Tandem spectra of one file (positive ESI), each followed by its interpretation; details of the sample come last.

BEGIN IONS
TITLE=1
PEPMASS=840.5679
87.040 67
89.055 140
121.067 35
133.084 55
149.094 36
177.108 34
233.190 237
277.215 181 C18H29O2+
311.296 47 C20H39O2+
312.314 31
669.412 189
670.407 50
713.447 68
714.448 31
823.536 68 C42H79O15+ (NH3 lost)
824.537 59 C41H78NO15+ (CH4 lost)
824.576 38
840.569 999 C42H82NO15+ (precursor)
END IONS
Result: Best ion formula, uncertain: C42H82NO15+. (p = 0.57). Retention 862 s.
Candidates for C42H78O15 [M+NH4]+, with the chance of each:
Triton X-100.14, CC(C)(C)CC(C)(C)c1ccc(OCCOCCOCCOCCOCCOCCOCCOCCOCCOCCOCCOCCOCCOCCO)cc1 (0.10)
CCCCCCCCc1ccc(OCCOCCOCCOCCOCCOCCOCCOCCOCCOCCOCCOCCOCCOCCO)cc1 (0.09)
not listed (0.81)

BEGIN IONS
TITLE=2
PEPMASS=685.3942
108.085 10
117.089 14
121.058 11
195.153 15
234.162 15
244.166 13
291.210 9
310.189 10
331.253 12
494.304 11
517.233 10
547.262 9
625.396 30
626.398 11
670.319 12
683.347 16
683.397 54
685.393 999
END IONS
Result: Best ion formula, uncertain: C34H62KO11+. This ion alone may not settle the call. Retention 864 s.

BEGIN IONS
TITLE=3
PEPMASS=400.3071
89.054 229
121.064 231
133.083 155
147.079 125 C10H11O+
150.066 32
165.089 98 C10H13O2+
177.116 48
183.103 69
209.120 43
228.140 33
233.186 131
243.163 34
271.153 999 C14H23O5+
272.154 100
273.158 31
277.217 63
383.282 575
384.275 82 C21H38NO5+ (CH4 lost)
END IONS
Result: Tentatively Triton X-45(n=4), CC(C)(C)CC(C)(C)c1ccc(OCCOCCOCCOCCO)cc1 (C22H38O5, [M+NH4]+). (p = 0.65). Retention 866 s.
Candidates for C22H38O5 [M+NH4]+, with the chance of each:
Triton X-45(n=4), CC(C)(C)CC(C)(C)c1ccc(OCCOCCOCCOCCO)cc1 (0.65)
CCCCCC(C)(C)c1ccc(OCCOCCOCCOCCO)cc1 (0.03)
not listed (0.32)

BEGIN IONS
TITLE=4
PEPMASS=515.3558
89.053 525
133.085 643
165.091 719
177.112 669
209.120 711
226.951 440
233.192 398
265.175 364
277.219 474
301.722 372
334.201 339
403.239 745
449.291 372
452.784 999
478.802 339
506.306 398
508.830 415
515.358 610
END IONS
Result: Best ion formula, uncertain: C28H51O8+. This scan alone may not settle the call. Much of the strong signal is not assigned to this ion. Retention 868 s.

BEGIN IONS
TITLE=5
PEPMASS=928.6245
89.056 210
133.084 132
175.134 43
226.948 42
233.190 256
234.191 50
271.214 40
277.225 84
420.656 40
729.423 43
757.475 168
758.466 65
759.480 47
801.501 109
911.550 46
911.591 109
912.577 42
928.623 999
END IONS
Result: Mass differences fit NH3 to 911.591. Retention 869 s.

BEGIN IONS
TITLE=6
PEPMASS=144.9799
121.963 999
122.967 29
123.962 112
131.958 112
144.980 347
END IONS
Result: Likely inorganic or metal-containing ion. This scan alone may not settle the call. (p = 0.57). Retention 869 s.

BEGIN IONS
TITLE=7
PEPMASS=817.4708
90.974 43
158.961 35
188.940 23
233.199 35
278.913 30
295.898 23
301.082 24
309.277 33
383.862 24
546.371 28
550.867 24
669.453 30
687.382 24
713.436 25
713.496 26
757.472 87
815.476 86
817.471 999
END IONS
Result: The ion is C40H74KO14+. This ion alone may not settle the call. Retention 870 s.

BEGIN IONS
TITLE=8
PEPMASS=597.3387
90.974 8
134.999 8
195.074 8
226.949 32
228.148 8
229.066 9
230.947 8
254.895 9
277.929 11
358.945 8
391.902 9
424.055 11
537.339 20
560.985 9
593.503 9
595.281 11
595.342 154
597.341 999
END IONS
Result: The ion is C30H54KO9+. This ion alone may not settle the call. Retention 871 s.

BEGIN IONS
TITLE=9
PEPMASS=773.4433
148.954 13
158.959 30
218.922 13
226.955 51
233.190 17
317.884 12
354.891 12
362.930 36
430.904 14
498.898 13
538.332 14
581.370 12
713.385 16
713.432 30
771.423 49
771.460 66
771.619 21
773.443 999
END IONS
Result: Best ion formula, uncertain: C41H66NaO12+. This scan alone may not settle the call. Retention 871 s.

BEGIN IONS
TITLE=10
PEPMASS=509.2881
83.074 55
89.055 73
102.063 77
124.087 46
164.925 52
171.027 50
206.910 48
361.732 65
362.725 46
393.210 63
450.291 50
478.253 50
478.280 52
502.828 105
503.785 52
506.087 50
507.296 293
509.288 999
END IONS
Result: The ion is C26H46KO7+. This ion alone may not settle the call. Retention 871 s.

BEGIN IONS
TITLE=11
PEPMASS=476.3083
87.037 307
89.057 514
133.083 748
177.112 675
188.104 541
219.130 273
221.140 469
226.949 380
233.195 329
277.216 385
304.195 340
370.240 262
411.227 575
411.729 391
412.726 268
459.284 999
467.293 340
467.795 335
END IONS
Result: Best ion formula, uncertain: C20H46NO11+. This scan alone may not settle the call. Much of the strong signal is not assigned to this ion. Retention 873 s.

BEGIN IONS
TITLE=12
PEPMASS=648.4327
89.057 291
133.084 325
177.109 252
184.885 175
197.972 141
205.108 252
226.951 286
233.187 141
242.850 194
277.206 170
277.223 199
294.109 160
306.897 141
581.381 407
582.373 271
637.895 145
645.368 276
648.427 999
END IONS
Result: Best ion formula, uncertain: C33H62NO11+. This spectrum alone may not be enough to confirm it. Retention 875 s.

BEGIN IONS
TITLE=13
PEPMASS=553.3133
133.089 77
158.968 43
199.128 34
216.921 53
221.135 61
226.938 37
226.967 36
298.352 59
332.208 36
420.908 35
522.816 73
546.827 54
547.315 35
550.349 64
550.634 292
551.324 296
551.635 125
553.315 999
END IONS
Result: Best ion formula, uncertain: C28H50KO8+. This ion alone may not settle the call. Retention 876 s.

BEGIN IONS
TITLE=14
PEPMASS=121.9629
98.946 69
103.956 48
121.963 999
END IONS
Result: Likely inorganic or metal-containing ion. This scan alone may not settle the call. (p = 0.74). Retention 877 s.

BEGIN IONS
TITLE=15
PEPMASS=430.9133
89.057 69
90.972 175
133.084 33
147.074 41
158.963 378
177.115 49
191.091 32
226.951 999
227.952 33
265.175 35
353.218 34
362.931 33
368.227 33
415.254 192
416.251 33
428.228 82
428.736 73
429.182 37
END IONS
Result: Likely inorganic or metal-containing ion. (p = 0.80). Retention 877 s.

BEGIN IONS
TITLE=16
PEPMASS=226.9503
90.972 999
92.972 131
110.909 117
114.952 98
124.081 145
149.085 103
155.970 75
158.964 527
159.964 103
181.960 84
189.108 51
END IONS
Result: Likely inorganic or metal-containing ion. (p = 0.80). Retention 878 s.

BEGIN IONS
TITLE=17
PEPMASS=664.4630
89.055 136
121.058 29
131.066 47
133.085 77
165.089 43 C10H13O2+
177.054 25 C10H9O3+
177.109 39
189.085 22
233.190 142
234.192 49
277.215 62 C18H29O2+
278.217 40
535.310 22 C26H47O11+
572.748 23
647.434 140 C34H63O11+ (NH3 lost)
648.446 85
649.437 38
664.465 999 C34H66NO11+ (precursor)
END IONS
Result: Best ion formula, uncertain: C34H66NO11+. (p = 0.59). Retention 882 s.
Candidates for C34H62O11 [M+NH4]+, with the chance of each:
Oxtoxynol-10, CC(C)(C)CC(C)(C)c1ccc(OCCOCCOCCOCCOCCOCCOCCOCCOCCOCCO)cc1 (0.13)
CC(C)(C)c1ccc(OCCOCCOCCOCCOCCOCCOCCOCCOCCOCCO)c(C(C)(C)C)c1 (0.04)
not listed (0.83)

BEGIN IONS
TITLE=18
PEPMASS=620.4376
89.055 127
121.064 40
147.074 22
165.095 23
177.109 48
191.104 25
218.173 22 C11H24NO3+
221.142 59
232.925 24
233.189 85
259.194 26
277.215 88 C18H29O2+
278.214 24
321.241 32 C20H33O3+
491.284 68 C24H43O10+
603.410 201 C32H59O10+ (NH3 lost)
604.404 132 C31H58NO10+ (CH4 lost)
620.436 999 C32H62NO10+ (precursor)
END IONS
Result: Best ion formula, uncertain: C32H62NO10+. (p = 0.58). Retention 883 s.

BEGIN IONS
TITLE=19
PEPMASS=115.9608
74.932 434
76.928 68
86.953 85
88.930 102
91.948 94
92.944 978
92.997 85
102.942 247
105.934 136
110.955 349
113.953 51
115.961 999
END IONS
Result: Likely inorganic or metal-containing ion. (p = 0.80). Retention 883 s.

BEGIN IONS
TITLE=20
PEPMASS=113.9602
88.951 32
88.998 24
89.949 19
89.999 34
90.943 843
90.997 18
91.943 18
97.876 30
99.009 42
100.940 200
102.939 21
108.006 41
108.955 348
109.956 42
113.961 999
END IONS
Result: Likely inorganic or metal-containing ion. (p = 0.80). Retention 886 s.

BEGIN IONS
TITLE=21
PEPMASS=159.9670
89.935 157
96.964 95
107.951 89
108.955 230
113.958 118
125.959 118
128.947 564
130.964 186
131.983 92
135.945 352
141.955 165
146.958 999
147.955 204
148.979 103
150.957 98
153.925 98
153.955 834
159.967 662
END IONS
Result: Likely inorganic or metal-containing ion. (p = 0.80). Retention 892 s.

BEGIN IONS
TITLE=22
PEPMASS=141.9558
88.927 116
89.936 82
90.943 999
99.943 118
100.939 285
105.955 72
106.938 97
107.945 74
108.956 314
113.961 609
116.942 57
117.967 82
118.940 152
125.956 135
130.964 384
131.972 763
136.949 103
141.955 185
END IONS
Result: Likely inorganic or metal-containing ion. (p = 0.80). Retention 893 s.

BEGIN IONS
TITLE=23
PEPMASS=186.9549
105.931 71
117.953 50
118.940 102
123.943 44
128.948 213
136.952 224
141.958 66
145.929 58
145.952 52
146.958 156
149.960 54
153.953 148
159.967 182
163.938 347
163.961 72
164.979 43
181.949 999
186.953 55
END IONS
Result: Likely inorganic or metal-containing ion. (p = 0.80). Retention 895 s.

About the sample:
Organism or sample type: Citrus sinensis
Mass spectrometer: maXis 4G
Sample: extract: ethanol (100%); material: leaf
Title: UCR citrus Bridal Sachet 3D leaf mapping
